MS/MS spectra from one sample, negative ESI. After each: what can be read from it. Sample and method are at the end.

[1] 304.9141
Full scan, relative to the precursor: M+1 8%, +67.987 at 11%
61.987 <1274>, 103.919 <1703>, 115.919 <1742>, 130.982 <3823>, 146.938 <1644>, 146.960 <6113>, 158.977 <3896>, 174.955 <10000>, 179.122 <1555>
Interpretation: Reads as inorganic or metal-containing ion. tR 45.3 min. CE 30.

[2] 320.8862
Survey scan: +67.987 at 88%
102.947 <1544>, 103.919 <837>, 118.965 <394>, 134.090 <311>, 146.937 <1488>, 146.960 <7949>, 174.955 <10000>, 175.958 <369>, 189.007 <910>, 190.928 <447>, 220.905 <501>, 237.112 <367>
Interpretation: Reads as inorganic or metal-containing ion. tR 42.6 min. CE 30.

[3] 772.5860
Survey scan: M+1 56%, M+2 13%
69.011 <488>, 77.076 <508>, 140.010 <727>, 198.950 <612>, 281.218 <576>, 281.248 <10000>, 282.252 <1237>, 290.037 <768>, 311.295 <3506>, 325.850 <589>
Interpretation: Ion formula C43H83NO8P-; adduct and structure open. tR 39.0 min. CE 30.

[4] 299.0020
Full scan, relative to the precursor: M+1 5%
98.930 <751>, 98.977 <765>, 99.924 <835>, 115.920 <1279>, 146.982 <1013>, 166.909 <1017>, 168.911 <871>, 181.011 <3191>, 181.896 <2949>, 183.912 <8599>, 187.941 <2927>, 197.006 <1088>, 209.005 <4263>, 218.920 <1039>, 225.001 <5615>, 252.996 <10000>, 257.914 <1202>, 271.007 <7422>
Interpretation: Neutral losses: CO to 271.007, CH2O2 to 252.996. Formula: undetermined. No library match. tR 40.0 min. CE 30.

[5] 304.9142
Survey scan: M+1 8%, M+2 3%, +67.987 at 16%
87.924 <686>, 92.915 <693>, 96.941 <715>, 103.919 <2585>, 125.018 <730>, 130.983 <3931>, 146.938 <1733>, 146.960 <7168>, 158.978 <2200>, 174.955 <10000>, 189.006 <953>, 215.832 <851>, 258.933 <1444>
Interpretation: Reads as inorganic or metal-containing ion. tR 40.6 min. CE 30.

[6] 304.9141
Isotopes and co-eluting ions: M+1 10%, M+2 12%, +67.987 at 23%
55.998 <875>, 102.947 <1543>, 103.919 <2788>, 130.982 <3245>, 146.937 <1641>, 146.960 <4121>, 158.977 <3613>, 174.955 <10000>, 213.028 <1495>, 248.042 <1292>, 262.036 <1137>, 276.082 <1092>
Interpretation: Reads as inorganic or metal-containing ion. tR 44.3 min. CE 30.

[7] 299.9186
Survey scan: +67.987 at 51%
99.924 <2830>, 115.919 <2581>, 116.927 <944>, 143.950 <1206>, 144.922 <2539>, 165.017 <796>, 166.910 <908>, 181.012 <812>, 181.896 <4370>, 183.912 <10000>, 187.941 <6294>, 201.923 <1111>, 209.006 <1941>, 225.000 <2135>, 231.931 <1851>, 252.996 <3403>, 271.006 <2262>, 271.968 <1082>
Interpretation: Reads as inorganic or metal-containing ion. tR 46.8 min. CE 30.

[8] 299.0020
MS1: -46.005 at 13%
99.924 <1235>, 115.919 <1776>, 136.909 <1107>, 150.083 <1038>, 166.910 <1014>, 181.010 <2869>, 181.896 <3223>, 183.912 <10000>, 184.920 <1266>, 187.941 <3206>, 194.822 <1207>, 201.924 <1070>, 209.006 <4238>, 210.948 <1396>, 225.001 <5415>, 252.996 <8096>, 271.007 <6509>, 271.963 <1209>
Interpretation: Neutral losses: CO to 271.007, C2H2O3 to 225.001. Formula: undetermined. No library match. tR 42.4 min. CE 30.

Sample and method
Study organism: Reticulitermes speratus
Instrument: Q Exactive
Run details: organism: Reticulitermes speratus; isolate: WMC_MT552; tissue: Worker midgut content
